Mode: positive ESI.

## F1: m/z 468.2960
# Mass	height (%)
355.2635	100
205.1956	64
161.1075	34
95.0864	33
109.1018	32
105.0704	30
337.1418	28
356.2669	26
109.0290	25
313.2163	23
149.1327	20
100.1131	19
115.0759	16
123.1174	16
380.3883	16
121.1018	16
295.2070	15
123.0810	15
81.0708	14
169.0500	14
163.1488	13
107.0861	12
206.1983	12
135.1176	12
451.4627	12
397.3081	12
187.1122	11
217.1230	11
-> C25H42NO7+; most likely C25H38O7 as [M+NH4]+. No structure assigned. RT = 12.2 min.
Peaks: 355.2635: C24H35O2+ | 217.1230: C14H17O2+ | 205.1956: C15H25+ | 187.1122: C13H15O+ | 169.0500: C8H9O4+ | 163.1488: C12H19+ | 149.1327: C11H17+ | 135.1176: C10H15+ | 123.1174: C9H15+ | 123.0810: C8H11O+ | 121.1018: C9H13+ | 115.0759: C6H11O2+ | 109.1018: C8H13+ | 109.0290: C6H5O2+ | 107.0861: C8H11+ | 105.0704: C8H9+ | 95.0864: C7H11+ | 81.0708: C6H9+

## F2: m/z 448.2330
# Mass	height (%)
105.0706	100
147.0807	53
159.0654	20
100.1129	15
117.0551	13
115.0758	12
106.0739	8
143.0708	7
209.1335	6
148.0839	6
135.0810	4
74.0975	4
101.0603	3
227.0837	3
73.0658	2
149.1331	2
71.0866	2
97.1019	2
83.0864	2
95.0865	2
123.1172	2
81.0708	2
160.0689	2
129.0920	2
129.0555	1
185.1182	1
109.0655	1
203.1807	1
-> Fragments with one fitting formula: 117.0551 C5H9O3+, 105.0706 C8H9+, 100.1129 C6H14N+. RT = 12.2 min

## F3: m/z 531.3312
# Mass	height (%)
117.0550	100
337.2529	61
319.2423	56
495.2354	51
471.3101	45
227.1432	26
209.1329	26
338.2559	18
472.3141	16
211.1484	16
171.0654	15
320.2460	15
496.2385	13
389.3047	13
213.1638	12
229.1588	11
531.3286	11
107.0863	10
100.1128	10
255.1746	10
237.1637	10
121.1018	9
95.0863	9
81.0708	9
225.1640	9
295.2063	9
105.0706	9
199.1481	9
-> Tentative composition C31H47O7+. RT = 12.3 min.
Peaks: 531.3286: C31H47O7+ (precursor) | 471.3101: C29H43O5+ loss of C2H4O2 | 389.3047: C25H41O3+ | 337.2529: C24H33O+ | 319.2423: C24H31+ | 295.2063: C21H27O+ | 255.1746: C18H23O+ | 237.1637: C18H21+ | 229.1588: C16H21O+ | 227.1432: C16H19O+ | 225.1640: C17H21+ | 213.1638: C16H21+ | 211.1484: C16H19+ | 209.1329: C16H17+ | 199.1481: C15H19+ | 171.0654: C8H11O4+ | 121.1018: C9H13+ | 117.0550: C5H9O3+ | 107.0863: C8H11+ | 105.0706: C8H9+ | 95.0863: C7H11+ | 81.0708: C6H9+

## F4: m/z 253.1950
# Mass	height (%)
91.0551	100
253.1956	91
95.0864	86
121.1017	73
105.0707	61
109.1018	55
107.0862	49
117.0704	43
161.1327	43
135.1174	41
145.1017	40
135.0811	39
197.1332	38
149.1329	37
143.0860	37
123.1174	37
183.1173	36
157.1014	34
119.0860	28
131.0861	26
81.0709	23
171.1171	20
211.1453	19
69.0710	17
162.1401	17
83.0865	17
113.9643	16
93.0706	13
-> Precursor loses C4H8 to 197.1332. Fragments with one fitting formula: 171.1171 C13H15+, 161.1327 C12H17+, 157.1014 C12H13+, 149.1329 C11H17+, 145.1017 C11H13+, 143.0860 C11H11+, 135.1174 C10H15+, 131.0861 C10H11+, 123.1174 C9H15+, 121.1017 C9H13+, 119.0860 C9H11+, 117.0704 C9H9+, 109.1018 C8H13+, 107.0862 C8H11+, 105.0707 C8H9+, 95.0864 C7H11+, 93.0706 C7H9+, 91.0551 C7H7+, 83.0865 C6H11+, 81.0709 C6H9+, 69.0710 C5H9+. Possible markers: 91.0551 (benzyl or tropylium). RT = 12.2 min

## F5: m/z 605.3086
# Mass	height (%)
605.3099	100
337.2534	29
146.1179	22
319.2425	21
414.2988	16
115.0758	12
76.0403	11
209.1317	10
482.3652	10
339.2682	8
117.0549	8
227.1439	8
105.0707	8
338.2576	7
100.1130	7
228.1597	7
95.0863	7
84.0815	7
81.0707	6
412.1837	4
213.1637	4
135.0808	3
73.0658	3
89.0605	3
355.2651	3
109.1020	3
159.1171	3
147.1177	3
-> Fragments with one fitting formula: 159.1171 C12H15+, 147.1177 C11H15+, 117.0549 C5H9O3+, 115.0758 C6H11O2+, 109.1020 C8H13+, 105.0707 C8H9+, 100.1130 C6H14N+, 95.0863 C7H11+, 89.0605 C4H9O2+, 84.0815 C5H10N+, 81.0707 C6H9+, 76.0403 C2H6NO2+, 73.0658 C4H9O+. Possible markers: 84.0815 (lysine or pipecolate immonium). RT = 12.2 min

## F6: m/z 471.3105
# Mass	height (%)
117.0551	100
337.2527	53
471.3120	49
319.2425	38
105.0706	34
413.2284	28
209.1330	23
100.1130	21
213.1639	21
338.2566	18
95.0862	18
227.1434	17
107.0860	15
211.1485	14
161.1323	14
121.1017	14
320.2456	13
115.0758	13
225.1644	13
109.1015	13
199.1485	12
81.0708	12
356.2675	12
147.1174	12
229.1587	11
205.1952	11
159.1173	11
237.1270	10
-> C29H43O5+; most likely C29H46O7 as [M+H-2H2O]+. No structure assigned. RT = 12.3 min.
Peaks: 471.3120: C29H43O5+ (precursor) | 337.2527: C24H33O+ | 319.2425: C24H31+ | 237.1270: C17H17O+ | 229.1587: C16H21O+ | 227.1434: C16H19O+ | 225.1644: C17H21+ | 213.1639: C16H21+ | 211.1485: C16H19+ | 209.1330: C16H17+ | 205.1952: C15H25+ | 199.1485: C15H19+ | 161.1323: C12H17+ | 159.1173: C12H15+ | 147.1174: C11H15+ | 121.1017: C9H13+ | 117.0551: C5H9O3+ | 115.0758: C6H11O2+ | 109.1015: C8H13+ | 107.0860: C8H11+ | 105.0706: C8H9+ | 95.0862: C7H11+ | 81.0708: C6H9+

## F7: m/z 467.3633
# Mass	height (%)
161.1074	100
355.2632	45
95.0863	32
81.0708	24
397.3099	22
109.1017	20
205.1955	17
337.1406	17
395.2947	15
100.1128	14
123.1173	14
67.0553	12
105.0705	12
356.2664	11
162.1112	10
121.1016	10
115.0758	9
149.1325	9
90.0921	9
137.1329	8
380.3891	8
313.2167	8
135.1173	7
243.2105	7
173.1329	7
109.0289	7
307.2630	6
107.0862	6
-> Formula candidates: C30H47N2O2+ 0.53. The first would be C30H46N2O2 as [M+H]+. Assuming C30H47N2O2+: assigned ions: 397.3099 C27H41O2+, 395.2947 C27H39O2+, 355.2632 C24H35O2+, 313.2167 C21H29O2+, 307.2630 C20H35O2+, 243.2105 C18H27+, 205.1955 C15H25+, 173.1329 C13H17+, 161.1074 C10H13N2+, 149.1325 C11H17+, 137.1329 C10H17+, 135.1173 C10H15+, 123.1173 C9H15+, 121.1016 C9H13+, 115.0758 C6H11O2+, 109.1017 C8H13+, 109.0289 C6H5O2+, 107.0862 C8H11+, 105.0705 C8H9+, 100.1128 C6H14N+, 95.0863 C7H11+, 90.0921 C4H12NO+, 81.0708 C6H9+, 67.0553 C5H7+. RT = 12.3 min

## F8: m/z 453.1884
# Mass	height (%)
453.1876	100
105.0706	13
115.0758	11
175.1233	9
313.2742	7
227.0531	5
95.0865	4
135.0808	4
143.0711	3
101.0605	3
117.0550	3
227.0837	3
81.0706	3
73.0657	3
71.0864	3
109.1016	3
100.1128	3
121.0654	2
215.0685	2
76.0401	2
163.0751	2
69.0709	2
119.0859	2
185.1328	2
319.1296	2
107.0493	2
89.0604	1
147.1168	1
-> Fragments with one fitting formula: 147.1168 C11H15+, 121.0654 C8H9O+, 119.0859 C9H11+, 117.0550 C5H9O3+, 109.1016 C8H13+, 105.0706 C8H9+, 101.0605 C5H9O2+, 100.1128 C6H14N+, 95.0865 C7H11+, 89.0604 C4H9O2+, 81.0706 C6H9+, 76.0401 C2H6NO2+, 73.0657 C4H9O+, 71.0864 C5H11+, 69.0709 C5H9+. RT = 12.2 min

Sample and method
Species: Fusarium fujikuroi
MS platform: Q Exactive
Study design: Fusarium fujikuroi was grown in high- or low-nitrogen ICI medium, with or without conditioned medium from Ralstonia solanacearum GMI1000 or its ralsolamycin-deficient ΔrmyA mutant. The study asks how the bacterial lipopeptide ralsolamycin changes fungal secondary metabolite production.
Medium: high-nitrogen ICI medium (60 mM NH4NO3)
Material: culture extract
Treatment: unconditioned medium control
Project: Fusarium
